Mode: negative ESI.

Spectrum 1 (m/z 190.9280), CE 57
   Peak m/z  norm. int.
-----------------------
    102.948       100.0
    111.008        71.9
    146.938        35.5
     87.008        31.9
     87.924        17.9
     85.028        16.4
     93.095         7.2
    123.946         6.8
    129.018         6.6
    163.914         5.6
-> Reads as inorganic or metal-containing ion. Confidence 0.80. Eluted at 2.0 min.

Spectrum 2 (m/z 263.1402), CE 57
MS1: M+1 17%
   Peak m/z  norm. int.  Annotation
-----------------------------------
    263.141       100.0 precursor
    116.071        17.2 C5H10NO2-
     91.054         6.7     C7H7-
    127.087         6.3 C6H11N2O-
     54.895         6.0
     96.995         5.8
-> [M-H]- of C14H20N2O3; probably Phenylalanylvaline, CC(C)C(NC(=O)C(N)Cc1ccccc1)C(=O)O or a near isomer. Class: Carboxylic acids and derivatives. A better scan would help confirm this. Confidence 0.72. Eluted at 2.0 min.
Structure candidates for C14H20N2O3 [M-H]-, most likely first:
Phenylalanylvaline, CC(C)C(NC(=O)C(N)Cc1ccccc1)C(=O)O, p=0.72
none of these, p=0.28

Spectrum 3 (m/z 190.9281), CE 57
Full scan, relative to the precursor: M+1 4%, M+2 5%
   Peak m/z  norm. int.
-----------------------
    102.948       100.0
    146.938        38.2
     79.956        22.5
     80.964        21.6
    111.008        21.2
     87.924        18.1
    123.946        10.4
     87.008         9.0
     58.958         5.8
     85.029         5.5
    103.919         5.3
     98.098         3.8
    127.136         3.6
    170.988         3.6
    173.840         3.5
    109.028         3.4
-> Reads as inorganic or metal-containing ion. Confidence 0.80. Eluted at 1.8 min.

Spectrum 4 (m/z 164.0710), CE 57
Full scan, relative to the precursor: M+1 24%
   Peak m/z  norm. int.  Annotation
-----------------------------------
    147.044       100.0 C9H7O2- (loss of NH3)
    164.071        65.6 precursor
     72.008        35.6 C2H2NO2- (loss of C7H8)
     78.951         9.4
-> Ion C9H10NO2-, likely [M-H]- of C9H11NO2; structure open. Confidence 0.89. Eluted at 2.1 min.
Structure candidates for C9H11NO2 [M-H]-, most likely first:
Phenylalanine, NC(Cc1ccccc1)C(=O)O, p=0.35
none of these, p=0.65

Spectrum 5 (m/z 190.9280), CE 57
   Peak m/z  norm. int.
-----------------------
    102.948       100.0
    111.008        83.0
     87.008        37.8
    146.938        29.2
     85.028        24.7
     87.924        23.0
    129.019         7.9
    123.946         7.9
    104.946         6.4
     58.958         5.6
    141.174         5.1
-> Reads as inorganic or metal-containing ion. Confidence 0.80. The spectrum may be mixed. Eluted at 2.0 min.

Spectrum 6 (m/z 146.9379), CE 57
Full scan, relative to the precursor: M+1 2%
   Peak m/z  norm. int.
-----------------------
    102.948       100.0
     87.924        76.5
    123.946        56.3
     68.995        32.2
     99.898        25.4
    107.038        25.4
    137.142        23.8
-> Likely iron adduct ion: FeC2H3O4-. Confidence 0.96. Eluted at 1.9 min.

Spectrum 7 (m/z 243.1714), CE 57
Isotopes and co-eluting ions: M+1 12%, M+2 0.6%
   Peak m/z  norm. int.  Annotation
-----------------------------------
    243.171       100.0 precursor
    130.087        19.9 C6H12NO2-
    199.181        13.5 C11H23N2O- (loss of CO2)
    204.236         2.2
    175.186         2.1
    129.103         1.9 C6H13N2O-
    119.106         1.9  C6H15O2-
     95.909         1.8
-> Ion C12H23N2O3-, likely [M-H]- of C12H24N2O3; structure open. Class: Carboxylic acids and derivatives. Confidence 0.97. Eluted at 2.1 min.
Structure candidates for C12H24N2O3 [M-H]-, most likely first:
Leucylleucine, CC(C)CC(N)C(=O)NC(CC(C)C)C(=O)O, p=0.30
H-Leu-Ile-OH, CCC(C)C(NC(=O)C(N)CC(C)C)C(=O)O, p=0.13
H-Ile-Leu-OH, CCC(C)C(N)C(=O)NC(CC(C)C)C(=O)O, p=0.05
Isoleucylisoleucine, CCC(C)C(N)C(=O)NC(C(=O)O)C(C)CC, p=0.04
none of these, p=0.48

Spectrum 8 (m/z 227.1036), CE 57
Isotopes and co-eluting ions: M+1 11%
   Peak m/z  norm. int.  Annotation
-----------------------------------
    227.104       100.0 precursor
    183.113        61.6 C9H15N2O2- (loss of CO2)
     80.964        37.2
    146.905        29.2
     82.029        24.0   C4H4NO-
    127.087        19.4 C6H11N2O-
    144.909        10.9
     82.960         8.9
     79.957         5.4
     54.075         5.3
     50.931         4.2
     55.956         4.0
     53.027         4.0
-> [M-H]- of C10H16N2O4; a weak lead is Pyroglutamylvaline, CC(C)C(NC(=O)C1CCC(=O)N1)C(=O)O or something close to it. Class: Carboxylic acids and derivatives. Confidence 0.61. Eluted at 2.0 min.
Structure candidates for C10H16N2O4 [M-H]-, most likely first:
Pyroglutamylvaline, CC(C)C(NC(=O)C1CCC(=O)N1)C(=O)O, p=0.61
CC(C)C(N)C(=O)N1C(=O)CCC1C(=O)O, p=0.03
2-[(5-oxopyrrolidine-2-carbonyl)amino]pentanoic acid, CCCC(NC(=O)C1CCC(=O)N1)C(=O)O, p=0.03
none of these, p=0.33

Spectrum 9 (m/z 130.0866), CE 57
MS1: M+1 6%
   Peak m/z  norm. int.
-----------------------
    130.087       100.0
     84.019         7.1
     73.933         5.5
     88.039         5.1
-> Ion formula probably C6H12NO2-. Eluted at 2.1 min.

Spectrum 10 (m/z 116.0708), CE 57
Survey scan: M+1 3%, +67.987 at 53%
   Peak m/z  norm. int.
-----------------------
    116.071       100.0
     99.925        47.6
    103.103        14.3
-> Ion formula probably C5H10NO2-. A better scan would help confirm this. Eluted at 1.9 min.

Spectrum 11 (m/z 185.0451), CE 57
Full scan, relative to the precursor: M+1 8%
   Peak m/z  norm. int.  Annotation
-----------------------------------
    185.045       100.0 precursor
    111.008        59.1 C5H3O3- (loss of C3H6O2)
    125.023        54.2 C6H5O3- (loss of C2H4O2)
     74.024        49.9
    167.034        49.5 C8H7O4- (loss of H2O)
     85.029        44.7   C4H5O2-
     99.044        42.0 C5H7O2- (loss of C3H2O3)
    100.003        26.2
    113.024        23.6 C5H5O3- (loss of C3H4O2)
     87.008        21.5 C3H3O3- (loss of C5H6O2)
     59.013        18.8   C2H3O2-
    123.044        18.4 C7H7O2- (loss of CH2O3)
     55.018        18.0    C3H3O-
    143.034        13.7 C6H7O4- (loss of C2H2O)
     84.045         8.4
    141.055         8.0 C7H9O3- (loss of CO2)
     73.028         7.9   C3H5O2-
     71.013         7.8   C3H3O2-
     83.012         7.8   C4H3O2-
-> Ion formula probably C8H9O5-. The call may need more than this one scan. Confidence 0.68. Eluted at 2.0 min.

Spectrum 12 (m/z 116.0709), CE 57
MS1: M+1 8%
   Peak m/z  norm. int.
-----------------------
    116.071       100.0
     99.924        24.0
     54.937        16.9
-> The ion is C5H10NO2-. A better scan would help confirm this. Eluted at 2.0 min.

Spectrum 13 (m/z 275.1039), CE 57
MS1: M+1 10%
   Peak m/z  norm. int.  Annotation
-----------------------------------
    275.103       100.0 precursor
    127.051        69.5 C5H7N2O2-
     80.964        20.3
    152.936        10.3
    109.973         9.6
-> Ion formula probably C14H15N2O4-. A better scan would help confirm this. Confidence 0.70. Eluted at 2.0 min.

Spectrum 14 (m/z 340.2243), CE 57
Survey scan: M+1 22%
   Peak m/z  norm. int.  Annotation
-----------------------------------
    340.225       100.0 precursor
    183.150        34.9 C10H19N2O-
    130.086        20.8 C6H12NO2-
    155.119        13.3 C8H15N2O-
    256.924         9.8
    191.848         9.2
    216.983         8.8
    227.141         8.6
    305.770         8.4
     67.046         7.8
-> [M-H]- of C17H31N3O4; a weak lead is diprotin A, CCC(C)C(N)C(=O)N1CCCC1C(=O)NC(C(=O)O)C(C)CC or something close to it. Confidence 0.64. Eluted at 2.1 min.

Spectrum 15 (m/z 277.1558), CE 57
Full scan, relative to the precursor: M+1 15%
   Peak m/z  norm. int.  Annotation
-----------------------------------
    277.156       100.0 precursor
    130.087        21.0 C6H12NO2-
     79.956         9.4
    141.103         9.1 C7H13N2O-
     70.916         2.7
    113.049         2.6
-> [M-H]- of C15H22N2O3; a weak lead is H-Phe-Leu-OH, CC(C)CC(NC(=O)C(N)Cc1ccccc1)C(=O)O or something close to it. Class: Carboxylic acids and derivatives. Confidence 0.58. Eluted at 1.9 min.
Structure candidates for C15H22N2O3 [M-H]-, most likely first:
H-Phe-Leu-OH, CC(C)CC(NC(=O)C(N)Cc1ccccc1)C(=O)O, p=0.15
Phenylalanylisoleucine, CCC(C)C(NC(=O)C(N)Cc1ccccc1)C(=O)O, p=0.13
none of these, p=0.72

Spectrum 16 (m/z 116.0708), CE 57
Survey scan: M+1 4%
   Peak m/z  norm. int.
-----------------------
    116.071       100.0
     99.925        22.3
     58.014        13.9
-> The ion is C5H10NO2-. A better scan would help confirm this. Eluted at 2.0 min.

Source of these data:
Instrument: Thermo Q Exactive HF hybrid Orbitrap
Medium: Brain Heart Infusion
Run type: medium control
Dose: 20 µM
Material: bacterial growth medium
Run details: chromatography: HILIC; ACQUITY UPLC BEH Amide (150 x 2.1mm,1.7um); sample source: bacterial growth media
Data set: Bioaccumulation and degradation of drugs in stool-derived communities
